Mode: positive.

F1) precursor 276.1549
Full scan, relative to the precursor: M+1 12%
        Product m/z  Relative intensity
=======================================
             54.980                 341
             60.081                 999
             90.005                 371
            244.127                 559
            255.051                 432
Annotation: Best ion formula, uncertain: C11H22N3O5+. A better scan would help confirm this. Eluted at 6.9 min. Collision energy 50.

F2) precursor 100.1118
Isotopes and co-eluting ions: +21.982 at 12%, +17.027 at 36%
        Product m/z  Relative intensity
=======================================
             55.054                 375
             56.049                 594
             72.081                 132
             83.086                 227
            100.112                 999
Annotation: [M+H]+ of C6H13N; best candidate, uncertain: Cyclohexylamine, NC1CCCCC1. Eluted at 6.9 min. Collision energy 50.
Fragment ions: 55.054 C4H7+; 56.049 C3H6N+; 72.081 C4H10N+; 83.086 C6H11+; 100.112 C6H14N+ (precursor)
Possible structures for C6H13N [M+H]+ (probability): Cyclohexylamine, NC1CCCCC1 0.59; other 0.41

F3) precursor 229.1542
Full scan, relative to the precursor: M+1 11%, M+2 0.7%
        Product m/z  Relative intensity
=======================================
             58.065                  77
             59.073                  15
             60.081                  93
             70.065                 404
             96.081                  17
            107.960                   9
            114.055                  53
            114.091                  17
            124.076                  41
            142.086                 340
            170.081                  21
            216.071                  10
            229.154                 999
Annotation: Likely Tmap, CC(C(=O)N1CCCC1C(=O)[O-])[N+](C)(C)C (C11H21N2O3, [M]+). Likely class: Carboxylic acids and derivatives. Eluted at 6.9 min. Collision energy 50.
Fragment ions: 58.065 C3H8N+; 60.081 C3H10N+ protonated trimethylamine; 70.065 C4H8N+ pyrrolinium (proline/pyrrolidine immonium); 96.081 C6H10N+; 114.055 C5H8NO2+; 114.091 C6H12NO+; 124.076 C7H10NO+; 142.086 C7H12NO2+; 170.081 C8H12NO3+; 229.154 C11H21N2O3+ (precursor)
Possible structures for C11H20N2O3 [M]+ (probability): Tmap, CC(C(=O)N1CCCC1C(=O)[O-])[N+](C)(C)C 0.70; other 0.30

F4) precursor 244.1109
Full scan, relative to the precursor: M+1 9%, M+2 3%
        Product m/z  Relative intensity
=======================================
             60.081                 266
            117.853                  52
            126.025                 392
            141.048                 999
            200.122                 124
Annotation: Likely S-methyl-ergothioneine, CSc1ncc(CC(C(=O)[O-])[N+](C)(C)C)[nH]1 (C10H17N3O2S, [M+H]+). Likely class: Carboxylic acids and derivatives. Eluted at 6.9 min. Collision energy 50.
Fragment ions: 60.081 C3H10N+ protonated trimethylamine; 126.025 C5H6N2S+•; 141.048 C6H9N2S+; 200.122 C9H18N3S+
Possible structures for C10H17N3O2S [M+H]+ (probability): S-methyl-ergothioneine, CSc1ncc(CC(C(=O)[O-])[N+](C)(C)C)[nH]1 0.81; other 0.19

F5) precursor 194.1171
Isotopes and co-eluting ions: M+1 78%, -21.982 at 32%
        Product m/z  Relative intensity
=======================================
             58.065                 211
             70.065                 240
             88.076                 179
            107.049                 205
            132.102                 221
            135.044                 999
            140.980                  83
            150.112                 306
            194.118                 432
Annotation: Neutral losses: C3H9N to 135.044. Fragments with one fitting formula: 107.049 C7H7O+, 88.076 C4H10NO+, 70.065 C4H8N+, 58.065 C3H8N+. Often a marker: 70.065 (proline immonium); isomers are possible. Eluted at 6.9 min. Collision energy 50.

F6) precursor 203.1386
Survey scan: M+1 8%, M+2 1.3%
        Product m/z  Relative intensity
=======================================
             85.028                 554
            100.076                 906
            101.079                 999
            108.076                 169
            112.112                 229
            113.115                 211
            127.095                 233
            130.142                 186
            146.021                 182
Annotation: Composition C9H19N2O3+; not identified further. A better scan would help confirm this. Much of the strong signal is not assigned to this ion. Eluted at 6.9 min. Collision energy 50.

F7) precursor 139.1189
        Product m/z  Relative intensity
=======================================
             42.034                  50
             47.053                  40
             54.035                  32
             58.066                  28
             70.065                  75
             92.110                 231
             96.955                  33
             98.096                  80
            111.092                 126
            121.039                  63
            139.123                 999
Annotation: No confident match or formula. The spectrum may be mixed. Eluted at 6.9 min. Collision energy 50.

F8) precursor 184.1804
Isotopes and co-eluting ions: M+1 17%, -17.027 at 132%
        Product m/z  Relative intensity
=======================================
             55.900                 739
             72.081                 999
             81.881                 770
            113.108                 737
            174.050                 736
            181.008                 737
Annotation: Composition C10H22N3+; not identified further. A better scan would help confirm this. Much of the strong signal is not assigned to this ion. Eluted at 6.9 min. Collision energy 50.

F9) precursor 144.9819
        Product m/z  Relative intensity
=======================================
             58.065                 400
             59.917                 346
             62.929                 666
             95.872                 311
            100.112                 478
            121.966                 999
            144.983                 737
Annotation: Likely inorganic or metal-containing ion. A better scan would help confirm this. The spectrum may be mixed. Eluted at 6.9 min. Collision energy 50.

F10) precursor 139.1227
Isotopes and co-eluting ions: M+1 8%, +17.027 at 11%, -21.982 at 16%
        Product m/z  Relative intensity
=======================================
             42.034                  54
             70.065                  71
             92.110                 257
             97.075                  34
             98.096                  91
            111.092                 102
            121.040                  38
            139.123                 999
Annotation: Composition C8H15N2+; not identified further. Eluted at 6.9 min. Collision energy 50.
Fragment ions: 42.034 C2H4N+; 70.065 C4H8N+; 97.075 C5H9N2+; 98.096 C6H12N+; 111.092 C6H11N2+; 139.123 C8H15N2+ (precursor)

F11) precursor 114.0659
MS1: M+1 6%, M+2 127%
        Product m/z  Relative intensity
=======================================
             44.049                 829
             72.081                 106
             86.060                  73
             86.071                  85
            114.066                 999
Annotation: Likely Creatinine, CN1CC(=O)NC1=N (C4H7N3O, [M+H]+). Eluted at 6.9 min. Collision energy 50.
Fragment ions: 44.049 C2H6N+; 86.071 C3H8N3+; 114.066 C4H8N3O+ (precursor)
Possible structures for C4H7N3O [M+H]+ (probability): Creatinine, CN1CC(=O)NC1=N 0.87; other 0.13

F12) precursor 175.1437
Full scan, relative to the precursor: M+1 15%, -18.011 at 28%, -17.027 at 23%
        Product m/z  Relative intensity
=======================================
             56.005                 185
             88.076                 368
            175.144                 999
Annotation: Composition C8H19N2O2+; not identified further. A better scan would help confirm this. Eluted at 6.9 min. Collision energy 50.
Fragment ions: 88.076 C4H10NO+; 175.144 C8H19N2O2+ (precursor)

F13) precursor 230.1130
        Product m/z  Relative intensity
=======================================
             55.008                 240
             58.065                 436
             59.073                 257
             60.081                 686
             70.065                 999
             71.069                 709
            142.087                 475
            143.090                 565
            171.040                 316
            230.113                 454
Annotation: Neutral losses: C3H9N to 171.040. Fragments with one fitting formula: 171.040 C6H7N2O4+, 142.087 C7H12NO2+, 70.065 C4H8N+, 60.081 C3H10N+, 58.065 C3H8N+. Often a marker: 70.065 (proline immonium); isomers are possible. The spectrum may be mixed. Eluted at 6.9 min. Collision energy 50.

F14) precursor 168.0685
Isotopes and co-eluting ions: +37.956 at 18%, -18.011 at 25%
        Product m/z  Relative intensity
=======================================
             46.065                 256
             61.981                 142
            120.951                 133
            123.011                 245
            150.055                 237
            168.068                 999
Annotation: Likely 3-(dimethylamino)propane-1-sulfonic acid, CN(C)CCCS(=O)(=O)O (C5H13NO3S, [M+H]+). Eluted at 6.9 min. Collision energy 50.

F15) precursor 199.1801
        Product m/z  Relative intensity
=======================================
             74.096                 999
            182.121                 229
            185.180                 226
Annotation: Likely formula C11H22N2O ([M+H]+, ion C11H23N2O+). Eluted at 6.9 min. Collision energy 50.
Fragment ions: 74.096 C4H12N+
Possible structures for C11H22N2O [M+H]+ (probability): 1-butyl-3-cyclohexylurea, CCCCNC(=O)NC1CCCCC1 0.14; other 0.86

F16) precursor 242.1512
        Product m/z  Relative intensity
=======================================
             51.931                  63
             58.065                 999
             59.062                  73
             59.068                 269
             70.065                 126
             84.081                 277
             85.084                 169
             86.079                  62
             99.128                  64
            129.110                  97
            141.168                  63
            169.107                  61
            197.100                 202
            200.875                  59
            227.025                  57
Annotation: Fragments with one fitting formula: 84.081 C5H10N+, 70.065 C4H8N+, 58.065 C3H8N+. Often a marker: 84.081 (lysine or pipecolate immonium); isomers are possible. The spectrum may be mixed. Eluted at 6.9 min. Collision energy 50.

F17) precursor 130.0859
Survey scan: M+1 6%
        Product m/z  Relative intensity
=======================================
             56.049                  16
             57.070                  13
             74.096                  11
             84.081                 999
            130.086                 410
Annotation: Likely formula C6H11NO2 ([M+H]+, ion C6H12NO2+). Eluted at 6.9 min. Collision energy 50.
Fragment ions: 84.081 C5H10N+; 130.086 C6H12NO2+ (precursor)
Possible structures for C6H11NO2 [M+H]+ (probability): Pipecolic acid, O=C(O)C1CCCCN1 0.34; other 0.66

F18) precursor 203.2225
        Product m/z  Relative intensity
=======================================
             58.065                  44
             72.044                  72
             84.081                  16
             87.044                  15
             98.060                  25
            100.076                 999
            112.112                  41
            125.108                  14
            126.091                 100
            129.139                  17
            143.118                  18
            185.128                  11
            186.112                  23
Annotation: Best ion formula, uncertain: C10H27N4+. The spectrum may be mixed. Eluted at 6.9 min. Collision energy 50.

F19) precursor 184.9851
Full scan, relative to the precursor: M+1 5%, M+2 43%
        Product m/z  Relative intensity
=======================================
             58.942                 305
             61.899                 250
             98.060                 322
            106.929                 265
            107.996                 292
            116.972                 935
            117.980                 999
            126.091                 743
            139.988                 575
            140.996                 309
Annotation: Likely inorganic or metal-containing ion. A better scan would help confirm this. Eluted at 6.9 min. Collision energy 50.

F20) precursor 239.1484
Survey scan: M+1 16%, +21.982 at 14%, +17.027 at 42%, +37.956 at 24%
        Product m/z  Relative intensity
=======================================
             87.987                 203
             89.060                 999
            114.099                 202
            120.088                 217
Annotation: [M+H]+ of C10H22O6; best candidate, uncertain: pentaethylene glycol, OCCOCCOCCOCCOCCO. Eluted at 6.9 min. Collision energy 50.
Fragment ions: 89.060 C4H9O2+
Possible structures for C10H22O6 [M+H]+ (probability): pentaethylene glycol, OCCOCCOCCOCCOCCO 0.52; other 0.48

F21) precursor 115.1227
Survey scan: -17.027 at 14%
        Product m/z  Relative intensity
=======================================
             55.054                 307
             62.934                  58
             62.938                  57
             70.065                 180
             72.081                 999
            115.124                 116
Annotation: Likely formula C6H14N2 ([M+H]+, ion C6H15N2+). Eluted at 6.9 min. Collision energy 50.
Fragment ions: 55.054 C4H7+; 70.065 C4H8N+; 72.081 C4H10N+; 115.124 C6H15N2+ (precursor)
Possible structures for C6H14N2 [M+H]+ (probability): 2,4,5-trimethylimidazolidine, CC1NC(C)C(C)N1 0.05; 2-methyl-1,3-diazepane, CC1NCCCCN1 0.04; N'-ethenylbutane-1,4-diamine, C=CNCCCCN 0.04; 2-(aziridin-1-yl)-2-methylpropan-1-amine, CC(C)(CN)N1CC1 0.03; other 0.84

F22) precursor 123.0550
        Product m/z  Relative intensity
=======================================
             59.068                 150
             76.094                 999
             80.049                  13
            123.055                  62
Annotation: Best ion formula, uncertain: C6H7N2O+. Much of the strong signal is not assigned to this ion. The spectrum may be mixed. Eluted at 6.9 min. Collision energy 50.

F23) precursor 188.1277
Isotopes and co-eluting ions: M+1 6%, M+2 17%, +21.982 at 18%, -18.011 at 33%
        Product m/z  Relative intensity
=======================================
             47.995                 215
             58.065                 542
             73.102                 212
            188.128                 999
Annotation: Likely formula C9H17NO3 ([M+H]+, ion C9H18NO3+). Eluted at 7.0 min. Collision energy 50.
Fragment ions: 58.065 C3H8N+; 73.102 C5H13+; 188.128 C9H18NO3+ (precursor)

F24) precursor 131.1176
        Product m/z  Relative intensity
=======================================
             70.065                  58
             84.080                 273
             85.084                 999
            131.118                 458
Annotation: Likely formula C6H14N2O ([M+H]+, ion C6H15N2O+). The spectrum may be mixed. Eluted at 7.0 min. Collision energy 50.

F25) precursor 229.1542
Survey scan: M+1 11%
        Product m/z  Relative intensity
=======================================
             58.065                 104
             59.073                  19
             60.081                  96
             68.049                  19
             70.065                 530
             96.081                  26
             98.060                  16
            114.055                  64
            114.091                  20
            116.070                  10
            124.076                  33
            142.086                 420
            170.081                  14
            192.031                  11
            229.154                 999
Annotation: [M]+ of C11H21N2O3; best candidate, uncertain: Tmap, CC(C(=O)N1CCCC1C(=O)[O-])[N+](C)(C)C. Eluted at 7.0 min. Collision energy 50.
Fragment ions: 58.065 C3H8N+; 60.081 C3H10N+; 70.065 C4H8N+; 96.081 C6H10N+; 114.055 C5H8NO2+; 124.076 C7H10NO+; 142.086 C7H12NO2+; 229.154 C11H21N2O3+ (precursor)
Possible structures for C11H20N2O3 [M]+ (probability): Tmap, CC(C(=O)N1CCCC1C(=O)[O-])[N+](C)(C)C 0.70; other 0.30

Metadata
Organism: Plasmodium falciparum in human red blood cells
Mass spectrometer: Thermo Orbitrap Exploris 240
Run details: dose: 41 µM; material: red blood cells; strain: PfD7-GFP; time: 8 h; health: infected; chromatography: HILIC; Atlantis Premier BEH Z-HILIC (100 x 2.1mm, 1.7um)
Study: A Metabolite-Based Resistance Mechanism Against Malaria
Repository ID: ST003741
